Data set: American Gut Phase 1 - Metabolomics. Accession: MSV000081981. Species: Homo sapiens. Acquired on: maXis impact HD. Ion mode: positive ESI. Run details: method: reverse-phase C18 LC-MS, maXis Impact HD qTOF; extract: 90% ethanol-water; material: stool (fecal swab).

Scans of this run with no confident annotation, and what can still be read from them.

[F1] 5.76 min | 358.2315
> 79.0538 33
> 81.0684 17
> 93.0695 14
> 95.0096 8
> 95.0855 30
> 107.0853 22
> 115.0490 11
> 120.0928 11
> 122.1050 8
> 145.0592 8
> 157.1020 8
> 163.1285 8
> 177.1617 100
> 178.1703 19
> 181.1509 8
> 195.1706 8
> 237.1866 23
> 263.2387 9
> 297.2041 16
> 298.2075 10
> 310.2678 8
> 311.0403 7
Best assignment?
Low-mass fragments fit 107.0853 C8H11+, 95.0855 C7H11+, 93.0695 C7H9+, 79.0538 C6H7+. No confident formula. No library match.

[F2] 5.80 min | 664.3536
> 89.0601 16 "C4H9O2+"
> 117.0741 15
> 124.0810 13
> 133.0955 16
> 145.1025 16
> 146.0952 13
> 157.1010 20 "C12H13+"
> 159.1172 21 "C12H15+"
> 187.1450 13
> 227.1798 100 "C17H23+"
> 228.1844 24
> 287.2019 35
> 345.2119 14
> 359.2289 15
> 427.2518 16 "C19H39O10+"
> 525.3056 13 "C28H45O9+"
> 547.2913 23 "C30H43O9+"
> 549.2763 16 "C25H43NO12+•"
> 587.3009 61
> 588.3107 18 "C29H48O12+•"
> 609.2870 18
> 664.3547 24 "C31H54NO14+ (precursor)"
What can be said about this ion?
Best ion formula, uncertain: C31H54NO14+. Another ion of the same compound would help confirm this. (p = 0.70)

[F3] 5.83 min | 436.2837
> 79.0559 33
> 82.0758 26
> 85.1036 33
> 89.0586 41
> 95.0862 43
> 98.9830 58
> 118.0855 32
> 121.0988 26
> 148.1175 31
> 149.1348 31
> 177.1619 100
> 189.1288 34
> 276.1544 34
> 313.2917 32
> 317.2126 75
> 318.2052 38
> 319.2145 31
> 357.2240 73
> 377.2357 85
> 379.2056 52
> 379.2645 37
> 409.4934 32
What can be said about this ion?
Best ion formula, uncertain: C21H43NO6P+. A better scan would help confirm this.
